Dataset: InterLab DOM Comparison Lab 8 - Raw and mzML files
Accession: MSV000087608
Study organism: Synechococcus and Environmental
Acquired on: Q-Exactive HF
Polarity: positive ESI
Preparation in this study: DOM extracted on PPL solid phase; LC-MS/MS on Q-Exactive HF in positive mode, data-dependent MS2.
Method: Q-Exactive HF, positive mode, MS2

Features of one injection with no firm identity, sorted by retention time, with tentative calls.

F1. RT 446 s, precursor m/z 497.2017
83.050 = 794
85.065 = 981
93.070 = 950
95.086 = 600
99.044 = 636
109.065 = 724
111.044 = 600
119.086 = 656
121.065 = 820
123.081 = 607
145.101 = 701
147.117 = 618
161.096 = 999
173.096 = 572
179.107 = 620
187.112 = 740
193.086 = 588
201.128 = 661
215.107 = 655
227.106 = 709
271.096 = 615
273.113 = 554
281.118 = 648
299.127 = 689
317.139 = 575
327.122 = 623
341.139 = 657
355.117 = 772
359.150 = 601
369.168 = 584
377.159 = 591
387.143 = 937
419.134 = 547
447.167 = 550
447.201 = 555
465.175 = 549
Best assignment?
Tentative composition C24H33O11+.
Assigned peaks: 83.050 = C5H7O+ | 85.065 = C5H9O+ | 93.070 = C7H9+ | 95.086 = C7H11+ | 99.044 = C5H7O2+ | 109.065 = C7H9O+ | 111.044 = C6H7O2+ | 119.086 = C9H11+ | 121.065 = C8H9O+ | 123.081 = C8H11O+ | 145.101 = C11H13+ | 147.117 = C11H15+ | 161.096 = C11H13O+ | 173.096 = C12H13O+ | 179.107 = C11H15O2+ | 187.112 = C13H15O+ | 193.086 = C11H13O3+ | 201.128 = C14H17O+ | 215.107 = C14H15O2+ | 227.106 = C15H15O2+ | 271.096 = C16H15O4+ | 273.113 = C16H17O4+ | 317.139 = C18H21O5+ (C6H12O6 lost) | 359.150 = C20H23O6+ (C4H10O5 lost) | 387.143 = C21H23O7+ (C3H10O4 lost) | 419.134 = C21H23O9+ (C3H10O2 lost) | 447.167 = C23H27O9+ (CH6O2 lost) | 465.175 = C23H29O10+ (CH4O lost)

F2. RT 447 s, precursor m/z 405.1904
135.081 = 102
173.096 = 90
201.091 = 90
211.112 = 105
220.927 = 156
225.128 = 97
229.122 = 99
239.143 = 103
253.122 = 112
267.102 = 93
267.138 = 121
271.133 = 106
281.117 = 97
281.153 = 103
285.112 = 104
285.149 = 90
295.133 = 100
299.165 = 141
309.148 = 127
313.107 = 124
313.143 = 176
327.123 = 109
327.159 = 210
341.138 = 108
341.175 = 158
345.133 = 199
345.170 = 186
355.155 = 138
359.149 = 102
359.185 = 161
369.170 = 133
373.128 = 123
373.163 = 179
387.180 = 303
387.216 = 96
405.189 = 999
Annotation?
C22H29O7+; most likely C22H28O7 as [M+H]+. No structure assigned.
Assigned peaks: 135.081 = C9H11O+ | 173.096 = C12H13O+ | 201.091 = C13H13O2+ | 211.112 = C15H15O+ (C7H14O6 lost) | 225.128 = C16H17O+ (C6H12O6 lost) | 229.122 = C15H17O2+ (C7H12O5 lost) | 239.143 = C17H19O+ (C5H10O6 lost) | 253.122 = C17H17O2+ (C5H12O5 lost) | 267.138 = C18H19O2+ (C4H10O5 lost) | 271.133 = C17H19O3+ (C5H10O4 lost) | 281.153 = C19H21O2+ (C3H8O5 lost) | 285.112 = C17H17O4+ (C5H12O3 lost) | 285.149 = C18H21O3+ (C4H8O4 lost) | 295.133 = C19H19O3+ (C3H10O4 lost) | 299.165 = C19H23O3+ (C3H6O4 lost) | 309.148 = C20H21O3+ (C2H8O4 lost) | 327.123 = C19H19O5+ (C3H10O2 lost) | 327.159 = C20H23O4+ (C2H6O3 lost) | 341.138 = C20H21O5+ (C2H8O2 lost) | 341.175 = C21H25O4+ (CH2O2 + H2O lost) | 345.170 = C20H25O5+ (C2H4O2 lost) | 355.155 = C21H23O5+ (CH6O2 lost) | 359.149 = C20H23O6+ (C2H6O lost) | 359.185 = C21H27O5+ (CH2O2 lost) | 369.170 = C22H25O5+ (2 H2O lost) | 405.189 = C22H29O7+ precursor

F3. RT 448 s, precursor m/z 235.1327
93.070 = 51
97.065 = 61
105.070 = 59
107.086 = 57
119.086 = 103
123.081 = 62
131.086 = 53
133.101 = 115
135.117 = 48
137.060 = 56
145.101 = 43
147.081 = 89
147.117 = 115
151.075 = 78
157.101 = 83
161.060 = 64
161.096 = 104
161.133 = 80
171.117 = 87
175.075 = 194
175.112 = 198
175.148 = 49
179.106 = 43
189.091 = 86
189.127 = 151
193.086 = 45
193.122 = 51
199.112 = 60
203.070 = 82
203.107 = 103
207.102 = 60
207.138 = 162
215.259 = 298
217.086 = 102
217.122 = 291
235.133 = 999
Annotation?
The ion is C14H19O3+.
Assigned peaks: 93.070 = C7H9+ (C7H10O3 lost) | 97.065 = C6H9O+ (C8H10O2 lost) | 105.070 = C8H9+ (C6H10O3 lost) | 107.086 = C8H11+ (C6H8O3 lost) | 119.086 = C9H11+ (C5H8O3 lost) | 123.081 = C8H11O+ (C6H8O2 lost) | 131.086 = C10H11+ (C4H8O3 lost) | 133.101 = C10H13+ (C4H6O3 lost) | 135.117 = C10H15+ (C4H4O3 lost) | 137.060 = C8H9O2+ (C6H10O lost) | 145.101 = C11H13+ (C3H6O3 lost) | 147.081 = C10H11O+ (C4H8O2 lost) | 147.117 = C11H15+ (C3H4O3 lost) | 151.075 = C9H11O2+ (C5H8O lost) | 157.101 = C12H13+ (C2H6O3 lost) | 161.060 = C10H9O2+ (C4H10O lost) | 161.096 = C11H13O+ (C3H6O2 lost) | 161.133 = C12H17+ (C2H2O3 lost) | 171.117 = C13H15+ (CH2O2 + H2O lost) | 175.075 = C11H11O2+ (C3H8O lost) | 175.112 = C12H15O+ (C2H4O2 lost) | 179.106 = C11H15O2+ (C3H4O lost) | 189.091 = C12H13O2+ (C2H6O lost) | 189.127 = C13H17O+ (CH2O2 lost) | 193.086 = C11H13O3+ (C3H6 lost) | 193.122 = C12H17O2+ (C2H2O lost) | 199.112 = C14H15O+ (2 H2O lost) | 203.107 = C13H15O2+ (CH4O lost) | 207.102 = C12H15O3+ (C2H4 lost) | 207.138 = C13H19O2+ (CO lost) | 217.122 = C14H17O2+ (H2O lost) | 235.133 = C14H19O3+ precursor

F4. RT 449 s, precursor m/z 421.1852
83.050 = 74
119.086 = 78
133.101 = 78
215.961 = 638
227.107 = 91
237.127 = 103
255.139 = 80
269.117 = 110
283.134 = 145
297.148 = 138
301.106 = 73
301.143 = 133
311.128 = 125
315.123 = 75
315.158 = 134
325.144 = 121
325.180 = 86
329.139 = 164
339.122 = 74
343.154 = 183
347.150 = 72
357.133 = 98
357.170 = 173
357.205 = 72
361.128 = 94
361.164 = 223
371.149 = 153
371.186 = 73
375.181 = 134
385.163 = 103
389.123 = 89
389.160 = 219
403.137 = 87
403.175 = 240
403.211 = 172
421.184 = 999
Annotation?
Mass differences fit H2O to 403.175, CH4O to 389.160, C2H4O2 to 361.164, CH2O2 + H2O to 357.170. By mass alone: 133.101 C10H13+, 119.086 C9H11+, 83.050 C5H7O+.

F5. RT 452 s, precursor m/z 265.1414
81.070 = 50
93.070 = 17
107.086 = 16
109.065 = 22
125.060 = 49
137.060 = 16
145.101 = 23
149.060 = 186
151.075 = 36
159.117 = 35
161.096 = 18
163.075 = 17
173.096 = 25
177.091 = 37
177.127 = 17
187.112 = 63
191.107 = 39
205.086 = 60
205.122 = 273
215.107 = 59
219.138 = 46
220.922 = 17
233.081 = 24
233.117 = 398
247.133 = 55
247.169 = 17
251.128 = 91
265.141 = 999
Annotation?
The ion is C13H22NaO4+. This ion alone may not settle the call.

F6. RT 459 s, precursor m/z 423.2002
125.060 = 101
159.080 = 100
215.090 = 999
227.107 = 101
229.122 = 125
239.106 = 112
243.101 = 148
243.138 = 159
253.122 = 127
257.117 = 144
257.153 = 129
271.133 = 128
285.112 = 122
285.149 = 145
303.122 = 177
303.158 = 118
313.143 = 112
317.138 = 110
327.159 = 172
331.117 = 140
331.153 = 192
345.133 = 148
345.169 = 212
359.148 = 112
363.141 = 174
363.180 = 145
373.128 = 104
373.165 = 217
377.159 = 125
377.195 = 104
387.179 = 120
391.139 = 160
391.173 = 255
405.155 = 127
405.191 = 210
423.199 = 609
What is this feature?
Mass differences fit H2O to 405.191, C2H6O to 377.159, C2H4O2 to 363.180, C6H12O6 to 243.138. By mass alone: 159.080 C11H11O+, 125.060 C7H9O2+.

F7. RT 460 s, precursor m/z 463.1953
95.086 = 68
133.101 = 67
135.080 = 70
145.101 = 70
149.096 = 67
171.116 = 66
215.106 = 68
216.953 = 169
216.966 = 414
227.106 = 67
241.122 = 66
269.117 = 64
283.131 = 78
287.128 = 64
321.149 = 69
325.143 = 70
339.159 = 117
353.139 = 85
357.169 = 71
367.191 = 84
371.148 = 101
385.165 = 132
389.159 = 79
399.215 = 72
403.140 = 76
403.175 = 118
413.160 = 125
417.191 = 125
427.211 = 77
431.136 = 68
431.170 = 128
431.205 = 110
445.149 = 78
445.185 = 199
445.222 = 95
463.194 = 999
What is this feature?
Mass differences fit H2O to 445.185, CH4O to 431.170, CH2O2 to 417.191, C2H4O2 to 403.175. By mass alone: 149.096 C10H13O+, 145.101 C11H13+, 135.080 C9H11O+, 133.101 C10H13+, 95.086 C7H11+. Formula candidates: C18H32N4O8P+, score 0.12.

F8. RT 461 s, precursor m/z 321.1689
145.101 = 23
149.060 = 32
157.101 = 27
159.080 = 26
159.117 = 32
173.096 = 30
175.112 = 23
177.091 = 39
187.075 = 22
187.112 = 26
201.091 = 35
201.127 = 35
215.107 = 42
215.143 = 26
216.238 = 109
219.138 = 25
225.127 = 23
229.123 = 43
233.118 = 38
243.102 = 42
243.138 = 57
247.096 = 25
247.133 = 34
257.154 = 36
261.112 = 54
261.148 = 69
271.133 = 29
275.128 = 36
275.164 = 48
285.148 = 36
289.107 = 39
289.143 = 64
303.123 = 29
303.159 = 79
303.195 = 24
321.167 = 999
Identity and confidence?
Mass differences fit H2O to 303.159, CH4O to 289.143, CH2O2 to 275.164, C2H4O2 to 261.148. By mass alone: 159.117 C12H15+, 159.080 C11H11O+, 157.101 C12H13+, 145.101 C11H13+.

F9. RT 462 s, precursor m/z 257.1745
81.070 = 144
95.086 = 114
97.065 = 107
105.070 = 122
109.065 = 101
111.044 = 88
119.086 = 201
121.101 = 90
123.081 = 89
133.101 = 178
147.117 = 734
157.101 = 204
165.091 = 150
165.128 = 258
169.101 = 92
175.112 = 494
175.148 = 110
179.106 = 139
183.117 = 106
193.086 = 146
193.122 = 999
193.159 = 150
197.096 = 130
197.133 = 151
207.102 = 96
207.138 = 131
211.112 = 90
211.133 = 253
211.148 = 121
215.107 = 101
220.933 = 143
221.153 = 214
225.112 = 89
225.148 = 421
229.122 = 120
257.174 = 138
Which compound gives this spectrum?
C14H25O4+; most likely C14H24O4 as [M+H]+. No structure assigned.
Assigned peaks: 81.070 = C6H9+ (C8H16O4 lost) | 95.086 = C7H11+ (C7H14O4 lost) | 97.065 = C6H9O+ (C8H16O3 lost) | 105.070 = C8H9+ (C6H16O4 lost) | 109.065 = C7H9O+ (C7H16O3 lost) | 111.044 = C6H7O2+ (C8H18O2 lost) | 119.086 = C9H11+ (C5H14O4 lost) | 121.101 = C9H13+ (C5H12O4 lost) | 123.081 = C8H11O+ (C6H14O3 lost) | 133.101 = C10H13+ (C4H12O4 lost) | 147.117 = C11H15+ (C3H10O4 lost) | 157.101 = C12H13+ (C2H12O4 lost) | 165.128 = C11H17O+ (C3H8O3 lost) | 169.101 = C13H13+ (CH12O4 lost) | 175.112 = C12H15O+ (C2H10O3 lost) | 175.148 = C13H19+ (CH6O4 lost) | 179.106 = C11H15O2+ (C3H10O2 lost) | 193.122 = C12H17O2+ (C2H8O2 lost) | 193.159 = C13H21O+ (CH2O2 + H2O lost) | 207.138 = C13H19O2+ (CH6O2 lost) | 211.133 = C12H19O3+ (C2H6O lost) | 221.153 = C14H21O2+ (2 H2O lost) | 225.148 = C13H21O3+ (CH4O lost) | 257.174 = C14H25O4+ precursor

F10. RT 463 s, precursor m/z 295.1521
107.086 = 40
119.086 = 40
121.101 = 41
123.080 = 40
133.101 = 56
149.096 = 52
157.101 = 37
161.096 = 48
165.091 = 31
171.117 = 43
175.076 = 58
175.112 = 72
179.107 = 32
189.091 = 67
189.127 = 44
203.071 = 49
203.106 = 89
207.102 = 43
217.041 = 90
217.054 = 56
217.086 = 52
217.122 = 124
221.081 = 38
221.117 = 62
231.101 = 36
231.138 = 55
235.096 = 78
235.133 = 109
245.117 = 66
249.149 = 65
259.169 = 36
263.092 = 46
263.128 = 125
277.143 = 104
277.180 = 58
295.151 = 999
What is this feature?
C14H24NaO5+; most likely C14H24O5 as [M+Na]+. No structure assigned. This ion alone may not settle the call.
Assigned peaks: 107.086 = C8H11+ (C6H13NaO5 lost) | 119.086 = C9H11+ (C5H13NaO5 lost) | 121.101 = C9H13+ (C5H11NaO5 lost) | 123.080 = C8H11O+ (C6H13NaO4 lost) | 133.101 = C10H13+ (C4H11NaO5 lost) | 149.096 = C10H13O+ (C4H11NaO4 lost) | 157.101 = C12H13+ (C2H11NaO5 lost) | 161.096 = C11H13O+ (C3H11NaO4 lost) | 165.091 = C10H13O2+ (C4H11NaO3 lost) | 171.117 = C13H15+ (CH9NaO5 lost) | 175.076 = C11H11O2+ (C3H13NaO3 lost) | 175.112 = C12H15O+ (C2H9NaO4 lost) | 179.107 = C11H15O2+ (C3H9NaO3 lost) | 189.091 = C12H13O2+ (C2H11NaO3 lost) | 189.127 = C13H17O+ (CH7NaO4 lost) | 203.106 = C13H15O2+ (CH9NaO3 lost) | 207.102 = C12H15O3+ (C2H9NaO2 lost) | 217.122 = C14H17O2+ (H7NaO3 lost) | 221.117 = C13H17O3+ (CH7NaO2 lost) | 235.133 = C14H19O3+ (H5NaO2 lost) | 295.151 = C14H24NaO5+ precursor

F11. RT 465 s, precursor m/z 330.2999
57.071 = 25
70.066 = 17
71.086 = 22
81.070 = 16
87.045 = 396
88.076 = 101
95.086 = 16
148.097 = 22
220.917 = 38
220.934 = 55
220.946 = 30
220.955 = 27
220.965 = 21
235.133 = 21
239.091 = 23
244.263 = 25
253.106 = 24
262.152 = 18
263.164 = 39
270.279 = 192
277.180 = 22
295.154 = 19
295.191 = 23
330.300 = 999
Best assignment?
Tentative composition C19H40NO3+. A better scan would help confirm this.
Assigned peaks: 57.071 = C4H9+ | 70.066 = C4H8N+ | 71.086 = C5H11+ | 81.070 = C6H9+ | 87.045 = C4H7O2+ | 88.076 = C4H10NO+ | 95.086 = C7H11+ | 148.097 = C6H14NO3+ (C13H26 lost) | 244.263 = C15H34NO+ (C4H6O2 lost) | 270.279 = C17H36NO+ (C2H4O2 lost) | 330.300 = C19H40NO3+ precursor

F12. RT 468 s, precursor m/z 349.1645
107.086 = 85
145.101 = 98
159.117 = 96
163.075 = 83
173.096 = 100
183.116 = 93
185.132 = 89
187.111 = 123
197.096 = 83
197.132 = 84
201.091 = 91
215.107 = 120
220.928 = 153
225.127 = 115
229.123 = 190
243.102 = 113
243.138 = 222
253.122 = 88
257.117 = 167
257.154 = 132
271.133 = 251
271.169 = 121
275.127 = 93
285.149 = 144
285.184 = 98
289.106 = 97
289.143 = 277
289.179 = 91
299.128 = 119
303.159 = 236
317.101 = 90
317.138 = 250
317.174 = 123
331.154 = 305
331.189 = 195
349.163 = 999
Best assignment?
Mass differences fit CH4O to 317.138, CH2O2 + H2O to 285.149, C6H10O5 to 187.111. By mass alone: 107.086 C8H11+.

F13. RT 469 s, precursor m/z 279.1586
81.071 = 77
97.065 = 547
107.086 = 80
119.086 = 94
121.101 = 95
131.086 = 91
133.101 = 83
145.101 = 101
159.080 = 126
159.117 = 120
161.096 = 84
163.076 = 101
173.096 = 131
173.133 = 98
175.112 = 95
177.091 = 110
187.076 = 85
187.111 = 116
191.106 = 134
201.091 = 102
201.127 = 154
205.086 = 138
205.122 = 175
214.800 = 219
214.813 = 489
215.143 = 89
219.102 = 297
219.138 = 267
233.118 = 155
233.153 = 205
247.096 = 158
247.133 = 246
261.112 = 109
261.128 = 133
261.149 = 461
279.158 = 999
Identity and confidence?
C16H23O4+; most likely C16H22O4 as [M+H]+. No structure assigned.
Assigned peaks: 81.071 = C6H9+ (C10H14O4 lost) | 97.065 = C6H9O+ (C10H14O3 lost) | 107.086 = C8H11+ (C8H12O4 lost) | 119.086 = C9H11+ (C7H12O4 lost) | 121.101 = C9H13+ (C7H10O4 lost) | 131.086 = C10H11+ (C6H12O4 lost) | 133.101 = C10H13+ (C6H10O4 lost) | 145.101 = C11H13+ (C5H10O4 lost) | 159.080 = C11H11O+ (C5H12O3 lost) | 159.117 = C12H15+ (C4H8O4 lost) | 161.096 = C11H13O+ (C5H10O3 lost) | 163.076 = C10H11O2+ (C6H12O2 lost) | 173.096 = C12H13O+ (C4H10O3 lost) | 173.133 = C13H17+ (C3H6O4 lost) | 175.112 = C12H15O+ (C4H8O3 lost) | 177.091 = C11H13O2+ (C5H10O2 lost) | 187.111 = C13H15O+ (C3H8O3 lost) | 191.106 = C12H15O2+ (C4H8O2 lost) | 201.091 = C13H13O2+ (C3H10O2 lost) | 201.127 = C14H17O+ (C2H6O3 lost) | 205.086 = C12H13O3+ (C4H10O lost) | 205.122 = C13H17O2+ (C3H6O2 lost) | 215.143 = C15H19O+ (CH2O2 + H2O lost) | 219.102 = C13H15O3+ (C3H8O lost) | 219.138 = C14H19O2+ (C2H4O2 lost) | 233.118 = C14H17O3+ (C2H6O lost) | 233.153 = C15H21O2+ (CH2O2 lost) | 247.133 = C15H19O3+ (CH4O lost) | 261.149 = C16H21O3+ (H2O lost) | 279.158 = C16H23O4+ precursor
Structure candidates for C16H22O4 [M+H]+, most likely first: 0.06 COC12CC34OC3CCC(C)C4(C)CC1=C(C)C(=O)O2 | 0.05 COC12CC(C)=CCCC(C)C(=O)CC1=C(C)C(=O)O2 | 0.89 something else

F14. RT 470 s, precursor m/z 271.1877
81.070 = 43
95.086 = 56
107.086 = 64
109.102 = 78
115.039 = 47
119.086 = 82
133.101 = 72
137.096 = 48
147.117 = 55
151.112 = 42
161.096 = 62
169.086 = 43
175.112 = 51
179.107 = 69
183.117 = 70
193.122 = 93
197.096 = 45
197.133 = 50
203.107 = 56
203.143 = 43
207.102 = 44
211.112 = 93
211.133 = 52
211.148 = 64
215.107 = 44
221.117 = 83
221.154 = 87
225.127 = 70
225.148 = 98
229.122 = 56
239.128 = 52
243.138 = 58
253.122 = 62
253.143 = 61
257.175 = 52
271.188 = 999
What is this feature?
The ion is C13H28NaO4+. This ion alone may not settle the call.

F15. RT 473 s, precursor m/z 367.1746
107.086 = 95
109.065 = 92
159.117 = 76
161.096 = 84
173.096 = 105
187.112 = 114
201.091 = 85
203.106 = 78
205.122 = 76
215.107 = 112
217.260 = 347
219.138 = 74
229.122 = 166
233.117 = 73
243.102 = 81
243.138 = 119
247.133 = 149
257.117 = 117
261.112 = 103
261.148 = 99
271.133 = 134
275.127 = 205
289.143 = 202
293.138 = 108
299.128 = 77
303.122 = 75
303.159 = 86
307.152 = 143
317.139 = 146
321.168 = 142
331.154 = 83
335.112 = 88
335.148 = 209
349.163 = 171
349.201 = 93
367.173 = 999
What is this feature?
Mass differences fit 2 H2O to 331.154, CH2O2 + H2O to 303.159, C6H10O5 to 205.122, C6H12O6 to 187.112. By mass alone: 159.117 C12H15+, 109.065 C7H9O+, 107.086 C8H11+.

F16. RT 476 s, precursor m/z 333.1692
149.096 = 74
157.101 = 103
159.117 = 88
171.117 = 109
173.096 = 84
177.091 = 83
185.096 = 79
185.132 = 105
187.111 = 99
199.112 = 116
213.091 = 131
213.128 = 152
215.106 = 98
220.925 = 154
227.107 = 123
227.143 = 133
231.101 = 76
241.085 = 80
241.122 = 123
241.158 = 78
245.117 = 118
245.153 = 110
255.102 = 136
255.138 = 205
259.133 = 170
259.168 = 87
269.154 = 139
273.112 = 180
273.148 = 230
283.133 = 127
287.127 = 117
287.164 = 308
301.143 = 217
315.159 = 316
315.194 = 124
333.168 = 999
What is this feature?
Mass differences fit H2O to 315.159, CH4O to 301.143, CH2O2 to 287.164, C2H4O2 to 273.148. By mass alone: 173.096 C12H13O+, 171.117 C13H15+, 157.101 C12H13+.
